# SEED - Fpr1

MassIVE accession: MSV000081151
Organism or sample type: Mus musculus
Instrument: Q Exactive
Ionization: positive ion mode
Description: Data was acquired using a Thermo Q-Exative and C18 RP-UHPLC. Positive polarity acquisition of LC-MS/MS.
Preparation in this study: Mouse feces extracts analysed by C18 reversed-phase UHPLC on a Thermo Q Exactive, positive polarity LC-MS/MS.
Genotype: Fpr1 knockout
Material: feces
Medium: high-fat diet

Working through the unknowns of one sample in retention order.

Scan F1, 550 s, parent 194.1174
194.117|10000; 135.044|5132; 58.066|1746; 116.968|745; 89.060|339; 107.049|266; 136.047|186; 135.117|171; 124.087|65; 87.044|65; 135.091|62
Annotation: [M]+ of C11H16NO2; best candidate, uncertain: (4-carboxyphenyl)methyl-trimethylazanium, C[N+](C)(C)Cc1ccc(C(=O)O)cc1.
Peak formulas, by exact mass: 194.117 = C11H16NO2+ (precursor) | 135.044 = C8H7O2+ (C3H9N lost) | 107.049 = C7H7O+ (C4H9NO lost) | 58.066 = C3H8N+
Structure candidates for C11H16NO2 [M]+, most likely first: (4-carboxyphenyl)methyl-trimethylazanium, C[N+](C)(C)Cc1ccc(C(=O)O)cc1 (0.57) | (3-carboxyphenyl)methyl-trimethylazanium, C[N+](C)(C)Cc1cccc(C(=O)O)c1 (0.06) | not listed (0.37)

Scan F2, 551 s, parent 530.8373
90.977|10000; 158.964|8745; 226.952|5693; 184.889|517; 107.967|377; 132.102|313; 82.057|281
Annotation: Probably not a sample metabolite as such: salt cluster ion, C5H9O12Cl2Na7K+.

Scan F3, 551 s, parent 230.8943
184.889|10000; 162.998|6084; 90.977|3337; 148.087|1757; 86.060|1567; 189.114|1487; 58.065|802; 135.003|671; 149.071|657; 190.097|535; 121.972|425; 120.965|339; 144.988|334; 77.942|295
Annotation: Precursor loses CH2O2 to 184.889.

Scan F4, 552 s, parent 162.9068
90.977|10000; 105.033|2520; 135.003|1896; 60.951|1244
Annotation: Reads as inorganic or metal-containing ion. A better scan would help confirm this.

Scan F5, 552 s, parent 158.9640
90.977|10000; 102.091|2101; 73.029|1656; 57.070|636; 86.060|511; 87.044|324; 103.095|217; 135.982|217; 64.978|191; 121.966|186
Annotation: Reads as inorganic or metal-containing ion. A better scan would help confirm this.

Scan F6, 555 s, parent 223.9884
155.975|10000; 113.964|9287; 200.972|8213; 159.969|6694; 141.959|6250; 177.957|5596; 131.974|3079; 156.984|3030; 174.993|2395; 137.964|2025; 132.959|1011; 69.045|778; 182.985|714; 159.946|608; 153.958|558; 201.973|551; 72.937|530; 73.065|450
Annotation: Reads as inorganic or metal-containing ion.

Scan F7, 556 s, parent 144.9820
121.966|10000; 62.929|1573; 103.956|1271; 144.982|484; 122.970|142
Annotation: Reads as inorganic or metal-containing ion.

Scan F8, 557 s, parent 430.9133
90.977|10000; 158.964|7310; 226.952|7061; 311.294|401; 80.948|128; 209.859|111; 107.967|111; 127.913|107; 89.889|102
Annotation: Probably not a sample metabolite as such: salt cluster ion, C6H6O12Na7+.

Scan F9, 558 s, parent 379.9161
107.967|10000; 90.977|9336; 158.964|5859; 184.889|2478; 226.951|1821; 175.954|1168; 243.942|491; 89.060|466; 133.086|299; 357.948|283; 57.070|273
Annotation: Reads as inorganic or metal-containing ion.

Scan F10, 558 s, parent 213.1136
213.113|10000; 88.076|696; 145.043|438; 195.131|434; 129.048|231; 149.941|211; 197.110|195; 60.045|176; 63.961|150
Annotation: Low-mass fragments fit 60.045 C2H6NO+.

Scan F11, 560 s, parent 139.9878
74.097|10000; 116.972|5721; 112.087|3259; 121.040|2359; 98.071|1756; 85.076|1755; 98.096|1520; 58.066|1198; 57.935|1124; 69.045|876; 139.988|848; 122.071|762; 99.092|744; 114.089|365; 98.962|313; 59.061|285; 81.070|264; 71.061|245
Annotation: No annotation.

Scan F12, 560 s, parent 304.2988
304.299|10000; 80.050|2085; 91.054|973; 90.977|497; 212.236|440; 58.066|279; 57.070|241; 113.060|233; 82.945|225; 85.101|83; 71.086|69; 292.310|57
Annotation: Tentatively Benzododecinium, CCCCCCCCCCCC[N+](C)(C)Cc1ccccc1 or a related isomer (C21H38N, [M]+).
Peak formulas, by exact mass: 304.299 = C21H38N+ (precursor) | 212.236 = C14H30N+ (C7H8 lost) | 91.054 = C7H7+ | 80.050 = C5H6N+ | 58.066 = C3H8N+ | 57.070 = C4H9+
Structure candidates for C21H38N [M]+, most likely first: Benzododecinium, CCCCCCCCCCCC[N+](C)(C)Cc1ccccc1 (0.54) | Cetylpyridinium, CCCCCCCCCCCCCCCC[n+]1ccccc1 (0.06) | not listed (0.40)

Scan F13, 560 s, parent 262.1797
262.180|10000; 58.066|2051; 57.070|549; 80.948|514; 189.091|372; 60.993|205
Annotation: The ion is C16H24NO2+.
Peak formulas, by exact mass: 262.180 = C16H24NO2+ (precursor) | 189.091 = C12H13O2+ (C4H11N lost) | 58.066 = C3H8N+ | 57.070 = C4H9+
Structure candidates for C16H25NO3 [M+H-H2O]+, most likely first: Axomadol, COc1cccc(C2(O)CC(O)CCC2CN(C)C)c1 (0.30) | not listed (0.70)

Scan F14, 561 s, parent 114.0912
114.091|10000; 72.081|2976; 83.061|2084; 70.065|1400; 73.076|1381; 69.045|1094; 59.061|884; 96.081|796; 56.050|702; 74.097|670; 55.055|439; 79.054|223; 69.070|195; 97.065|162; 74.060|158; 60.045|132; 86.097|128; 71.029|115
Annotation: Likely formula C6H11NO ([M+H]+, ion C6H12NO+).
Peak formulas, by exact mass: 114.091 = C6H12NO+ (precursor) | 97.065 = C6H9O+ (NH3 lost) | 96.081 = C6H10N+ (H2O lost) | 86.097 = C5H12N+ (CO lost) | 79.054 = C6H7+ (H2O + NH3 lost) | 74.060 = C3H8NO+ (C3H4 lost) | 72.081 = C4H10N+ (C2H2O lost) | 70.065 = C4H8N+ (C2H4O lost) | 69.070 = C5H9+ (CH3NO lost) | 60.045 = C2H6NO+ (C4H6 lost) | 56.050 = C3H6N+ (C3H6O lost) | 55.055 = C4H7+ (C2H5NO lost)

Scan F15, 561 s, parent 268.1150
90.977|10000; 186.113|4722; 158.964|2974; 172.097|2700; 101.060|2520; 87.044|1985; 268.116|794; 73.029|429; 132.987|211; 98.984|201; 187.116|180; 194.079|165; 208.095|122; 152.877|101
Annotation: Low-mass fragments fit 172.097 C8H14NO3+, 101.060 C5H9O2+, 87.044 C4H7O2+.
